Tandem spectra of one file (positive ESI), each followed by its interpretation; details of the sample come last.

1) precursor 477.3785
81.0697 28 C6H9+
95.0851 59 C7H11+
107.0848 21 C8H11+
109.1005 44 C8H13+
121.1003 32 C9H13+
123.1163 23 C9H15+
135.1165 31 C10H15+
149.1318 19 C11H17+
321.0734 19
333.0733 62
359.3302 35 C25H43O+
377.3416 100 C25H45O2+
378.3452 35
405.3360 20 C26H45O3+ (H8O4 lost)
Result: C26H53O7+; most likely C26H52O7 as [M+H]+. No structure assigned. This scan alone may not settle the call. Confidence 0.85. tR 4.4 min.

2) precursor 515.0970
399.0863 8 C24H15O6+
415.0815 23 C24H15O7+
416.0850 7
425.0653 15 C25H13O7+ (C3H6O3 lost)
427.0807 59 C25H15O7+ (C3H4O3 lost)
428.0847 17
437.0653 10
445.0922 10 C25H17O8+ (C3H2O2 lost)
455.0761 100 C26H15O8+ (C2H4O2 lost)
456.0797 29
457.0818 6
473.0867 36 C26H17O9+ (C2H2O lost)
474.0908 11
515.0977 37 C28H19O10+ (precursor)
Result: C28H19O10+; most likely C28H18O10 as [M+H]+. No structure assigned. Confidence 0.88. tR 4.6 min.
Chance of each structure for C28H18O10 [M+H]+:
- 6% CC(=O)OC1C2C(=O)c3c(C)cc(O)c4c3C1(COC4=O)C1=C2c2c(C)cc(O)c3c(=O)occ(c23)C1=O (in silico)
- 5% CC(=O)OC1C2C(=O)c3c(C)cc(O)c4c3C1(COC4=O)c1c2c2c(C)cc(=O)c3coc(O)c(c1=O)c23 (in silico)
- 89% something else

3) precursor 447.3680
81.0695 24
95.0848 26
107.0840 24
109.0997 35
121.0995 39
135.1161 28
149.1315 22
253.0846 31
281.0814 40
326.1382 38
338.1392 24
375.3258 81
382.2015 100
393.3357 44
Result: Ion formula probably C25H51O6+. This scan alone may not settle the call. tR 4.6 min.

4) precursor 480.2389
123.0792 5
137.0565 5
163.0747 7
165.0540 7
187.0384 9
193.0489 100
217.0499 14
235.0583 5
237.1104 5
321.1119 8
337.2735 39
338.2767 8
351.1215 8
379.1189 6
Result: Ranked ion formulas (unconfirmed): C23H39NNaO6S+ 0.19. tR 4.7 min.

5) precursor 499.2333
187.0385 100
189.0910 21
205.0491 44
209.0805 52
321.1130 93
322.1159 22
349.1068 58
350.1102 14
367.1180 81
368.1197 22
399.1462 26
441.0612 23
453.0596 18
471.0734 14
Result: Ion formula probably C28H35O8+. This scan alone may not settle the call. tR 4.8 min.

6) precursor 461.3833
81.0699 29 C6H9+
95.0854 45 C7H11+
107.0840 31
109.1008 38 C8H13+
121.1004 42 C9H13+
131.0840 17
135.1163 37 C10H15+
149.1342 27
163.1468 19 C12H19+
269.1897 19
371.3312 27 C26H43O+ (H10O5 lost)
389.3407 100 C26H45O2+ (H8O4 lost)
390.3431 26
407.3534 27
Result: C26H53O6+; most likely C26H52O6 as [M+H]+. No structure assigned. Confidence 0.88. tR 4.8 min.
Chance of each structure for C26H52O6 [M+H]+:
- 11% 2,16,17,21-tetrahydroxyhexacosanoic acid, CCCCCC(O)CCCC(O)C(O)CCCCCCCCCCCCCC(O)C(=O)O
- 3% [1,2,2,3,3-pentakis(hydroxymethyl)cycloicosyl]methanol, OCC1(CO)CCCCCCCCCCCCCCCCCC(CO)(CO)C1(CO)CO
- 86% something else

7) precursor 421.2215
121.0638 100 C8H9O+
139.0387 12 C7H7O3+
163.0387 93 C9H7O3+
164.0410 10
185.0446 14 C8H9O5+
191.1427 30 C13H19O+
213.0764 15
225.0923 12
253.0857 42
281.0817 53
359.1656 45
387.1588 17
388.1606 10
405.1716 26
Result: Ion formula probably C23H33O7+. Confidence 0.59. tR 5.2 min.
Chance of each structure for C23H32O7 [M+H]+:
- 10% C=CCOC1C(O)C(O)C(OCc2ccc(OC)cc2)C2OC3(CCCCC3)OC12
- 90% something else

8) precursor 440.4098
95.0845 7 C7H11+
102.0899 12
121.0636 22 C8H9O+
123.0412 9
123.0787 7
179.0690 8
181.0840 7
237.1096 7
283.2630 66 C18H35O2+
284.2669 19
300.2907 15
340.3206 100 C21H42NO2+
341.3246 23
440.4075 47 C27H54NO3+ (precursor)
Result: Ion formula probably C27H54NO3+. This scan alone may not settle the call. Confidence 0.81. tR 5.2 min.

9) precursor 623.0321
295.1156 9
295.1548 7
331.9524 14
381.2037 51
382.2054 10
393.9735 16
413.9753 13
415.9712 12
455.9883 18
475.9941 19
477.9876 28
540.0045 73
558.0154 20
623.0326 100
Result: Unknown. tR 5.3 min.

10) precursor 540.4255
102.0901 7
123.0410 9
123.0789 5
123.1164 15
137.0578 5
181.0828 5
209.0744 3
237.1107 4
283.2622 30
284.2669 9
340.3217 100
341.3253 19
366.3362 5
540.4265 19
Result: Ion formula probably C31H58NO6+. This scan alone may not settle the call. tR 5.3 min.

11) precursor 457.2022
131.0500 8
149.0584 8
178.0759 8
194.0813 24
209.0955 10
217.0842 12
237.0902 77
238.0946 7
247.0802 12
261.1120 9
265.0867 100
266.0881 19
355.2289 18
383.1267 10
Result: No confident match or formula. tR 5.4 min.

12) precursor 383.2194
95.0858 1 C7H11+
107.0860 1 C8H11+
109.1006 2 C8H13+
121.1007 2 C9H13+
123.0395 1
123.0788 2
123.1166 1 C9H15+
137.0956 2 C9H13O+
139.0760 1
209.0773 1 C9H14NaO4+
255.1226 1
259.0945 2
260.1033 1
383.2196 100 C22H32NaO4+ (precursor)
Result: Ion formula probably C22H32NaO4+. Confidence 0.87. tR 5.5 min.
Chance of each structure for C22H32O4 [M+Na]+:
- 10% 11,17-dihydroxy-6-methylpregn-4-ene-3,20-dione, CC(=O)C1(O)CCC2C3CC(C)C4=CC(=O)CCC4(C)C3C(O)CC21C
- 6% CC(=O)OC1OC(=O)C=C1CCC1(C)C(C)CCC2(C)C(C)=CCCC21
- 84% something else

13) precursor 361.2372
81.0693 42 C6H9+
93.0689 41 C7H9+
95.0850 100 C7H11+
109.1010 59 C8H13+
121.0638 32 C8H9O+
123.1149 29
133.1003 53 C10H13+
135.0791 54 C9H11O+
149.0939 29
151.0737 33
151.1110 30 C10H15O+
177.0922 39
201.0891 33
219.1019 52
Result: C22H33O4+; most likely C22H32O4 as [M+H]+. No structure assigned. Confidence 0.78. tR 5.5 min.

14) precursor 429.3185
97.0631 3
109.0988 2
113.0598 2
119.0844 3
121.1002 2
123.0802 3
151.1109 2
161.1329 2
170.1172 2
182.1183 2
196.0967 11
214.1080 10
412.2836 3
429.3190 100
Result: Fragments with one fitting formula: 170.1172 C9H16NO2+, 121.1002 C9H13+, 119.0844 C9H11+, 113.0598 C6H9O2+. tR 5.5 min.

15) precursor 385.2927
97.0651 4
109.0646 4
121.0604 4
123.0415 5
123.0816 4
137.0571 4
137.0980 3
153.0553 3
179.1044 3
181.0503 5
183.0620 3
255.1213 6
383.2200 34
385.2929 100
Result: Fragments with one fitting formula: 109.0646 C7H9O+, 97.0651 C6H9O+. tR 5.6 min.

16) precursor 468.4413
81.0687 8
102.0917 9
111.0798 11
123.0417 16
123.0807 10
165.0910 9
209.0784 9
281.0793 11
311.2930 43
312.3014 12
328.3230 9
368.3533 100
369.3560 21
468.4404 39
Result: Ion formula probably C29H58NO3+. tR 5.6 min.

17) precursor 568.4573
102.0905 10 C5H12NO+
123.1158 18 C9H15+
311.2941 29 C20H39O2+
312.2974 7
328.3214 3
368.3522 100 C23H46NO2+
369.3550 29
370.3589 5
394.3687 6
568.4564 25 C33H62NO6+ (precursor)
Result: C33H62NO6+; most likely C33H61NO6 as [M+H]+. No structure assigned. Confidence 0.85. tR 5.6 min.
Chance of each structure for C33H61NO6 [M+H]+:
- 21% CCCCCCCCCCCCCCCCCC(=O)OCCN1C(C)(C)CC(OC(=O)CCC(=O)O)CC1(C)C (in silico)
- 79% something else

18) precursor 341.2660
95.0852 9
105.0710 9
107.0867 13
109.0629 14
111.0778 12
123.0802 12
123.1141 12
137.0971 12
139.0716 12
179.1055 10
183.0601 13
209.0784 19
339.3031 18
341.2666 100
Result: Fragments with one fitting formula: 95.0852 C7H11+. tR 5.6 min.

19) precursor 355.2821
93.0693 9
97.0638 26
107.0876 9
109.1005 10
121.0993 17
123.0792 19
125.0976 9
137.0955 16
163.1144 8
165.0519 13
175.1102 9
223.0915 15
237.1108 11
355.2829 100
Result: Ion formula probably C21H39O4+. This scan alone may not settle the call. tR 5.8 min.

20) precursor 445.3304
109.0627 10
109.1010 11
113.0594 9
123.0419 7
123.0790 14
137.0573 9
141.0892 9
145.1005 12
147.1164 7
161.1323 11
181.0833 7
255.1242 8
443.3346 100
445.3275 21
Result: Ion formula probably C28H45O4+. This scan alone may not settle the call. Some main peaks are unassigned, so the spectrum may be mixed. tR 5.9 min.

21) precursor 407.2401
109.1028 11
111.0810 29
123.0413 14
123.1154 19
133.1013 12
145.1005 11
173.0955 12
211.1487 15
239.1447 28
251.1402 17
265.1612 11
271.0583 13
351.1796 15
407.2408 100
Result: Ion formula probably C21H36NaO6+. This scan alone may not settle the call. tR 6.0 min.

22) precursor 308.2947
72.0444 100 C3H6NO+
81.0695 13 C6H9+
95.0840 26
100.0754 15 C5H10NO+
109.0997 15
114.0914 29 C6H12NO+
128.1062 32 C7H14NO+
142.1223 32 C8H16NO+
156.1377 24 C9H18NO+
170.1540 16 C10H20NO+
184.1685 10 C11H22NO+
198.1841 18 C12H24NO+
226.2163 11 C14H28NO+ (C6H10 lost)
308.2947 37 C20H38NO+ (precursor)
Result: A weak lead: FA 18:2 amide of dimethylamine, C20H37NO, [M+H]+. Confidence 0.59. tR 6.2 min.

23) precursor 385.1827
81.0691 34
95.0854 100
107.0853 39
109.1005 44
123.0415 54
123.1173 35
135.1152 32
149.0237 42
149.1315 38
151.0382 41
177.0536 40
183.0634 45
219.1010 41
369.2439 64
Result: Fragments with one fitting formula: 149.1315 C11H17+, 109.1005 C8H13+, 107.0853 C8H11+, 95.0854 C7H11+, 81.0691 C6H9+. tR 6.2 min.

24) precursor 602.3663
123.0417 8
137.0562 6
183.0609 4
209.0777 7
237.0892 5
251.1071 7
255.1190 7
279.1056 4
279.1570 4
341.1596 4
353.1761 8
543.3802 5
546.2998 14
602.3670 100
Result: Unassigned. tR 6.3 min.

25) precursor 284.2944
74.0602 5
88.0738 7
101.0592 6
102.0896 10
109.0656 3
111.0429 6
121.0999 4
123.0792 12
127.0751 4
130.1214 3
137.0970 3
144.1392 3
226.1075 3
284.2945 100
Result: Ion formula probably C18H38NO+. tR 6.4 min.

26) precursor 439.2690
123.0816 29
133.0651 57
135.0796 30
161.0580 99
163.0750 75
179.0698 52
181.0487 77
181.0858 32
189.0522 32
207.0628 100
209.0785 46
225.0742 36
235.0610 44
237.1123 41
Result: C24H39O7+; most likely C24H38O7 as [M+H]+. No structure assigned. tR 6.4 min.

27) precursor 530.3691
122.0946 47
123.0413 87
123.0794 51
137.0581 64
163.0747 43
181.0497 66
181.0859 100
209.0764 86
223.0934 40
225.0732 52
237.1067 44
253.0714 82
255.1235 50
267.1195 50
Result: Ion formula probably C28H52NO8+. This scan alone may not settle the call. tR 6.4 min.

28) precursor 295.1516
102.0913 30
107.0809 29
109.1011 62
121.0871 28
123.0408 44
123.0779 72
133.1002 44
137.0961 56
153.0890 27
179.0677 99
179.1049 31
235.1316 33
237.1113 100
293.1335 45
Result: Fragments with one fitting formula: 137.0961 C9H13O+, 133.1002 C10H13+, 109.1011 C8H13+, 107.0809 C3H11N2O2+, 102.0913 C5H12NO+. tR 6.5 min.

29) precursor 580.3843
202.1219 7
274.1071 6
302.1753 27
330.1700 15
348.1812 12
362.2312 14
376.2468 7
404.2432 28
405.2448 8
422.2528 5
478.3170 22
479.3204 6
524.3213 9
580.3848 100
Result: Mass differences fit C4H8 to 524.3213. tR 6.5 min.

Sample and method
Species: Mycochaetophora gentianae
Mass spectrometer: impact HD
Preparation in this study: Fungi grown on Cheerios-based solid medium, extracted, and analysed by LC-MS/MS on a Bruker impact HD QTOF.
Material: fungal culture extract
Medium: Cheerios-based medium
Data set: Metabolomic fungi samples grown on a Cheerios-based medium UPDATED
